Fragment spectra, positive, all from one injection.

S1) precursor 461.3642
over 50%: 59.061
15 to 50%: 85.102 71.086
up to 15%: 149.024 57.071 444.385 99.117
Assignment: The ion is C29H49O4+. Some main peaks are unassigned, so the spectrum may be mixed. tR 566 s.

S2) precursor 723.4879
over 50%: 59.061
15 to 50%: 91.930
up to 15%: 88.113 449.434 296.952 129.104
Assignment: Small ions: 88.113 C5H14N+, 59.061 C2H7N2+. tR 564 s.

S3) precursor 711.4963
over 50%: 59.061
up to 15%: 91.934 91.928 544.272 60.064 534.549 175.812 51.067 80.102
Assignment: Tentative composition C40H72O8P+. Another ion of the same compound would help confirm this. Some main peaks are unassigned, so the spectrum may be mixed. tR 567 s.

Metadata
Source: Homo sapiens
Mass spectrometer: Q-Exactive
Preparation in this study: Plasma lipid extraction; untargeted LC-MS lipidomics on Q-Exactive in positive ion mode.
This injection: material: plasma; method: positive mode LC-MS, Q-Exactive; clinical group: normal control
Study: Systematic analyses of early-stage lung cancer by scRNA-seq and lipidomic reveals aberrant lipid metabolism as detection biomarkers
